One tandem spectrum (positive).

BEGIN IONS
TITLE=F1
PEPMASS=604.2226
102.0556 32
133.0855 30 C6H13O3+
167.0722 24
181.0478 100 C9H9O4+
227.0848 33 C18H11+
325.0866 24 C22H13O3+
325.1053 28 C19H17O5+
359.0414 26
381.1980 26
585.8470 29
END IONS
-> Tentative composition C26H38NO15+. Estimated probability 0.54. Retention 151 s.

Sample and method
Species: Homo sapiens
Acquired on: maXis
Clinical group: healthy
Material: skin swab, Foot
Time: week 5.5
Method: C18 positive ESI, maXis Q-TOF
Treatment: common beauty products applied
Dataset: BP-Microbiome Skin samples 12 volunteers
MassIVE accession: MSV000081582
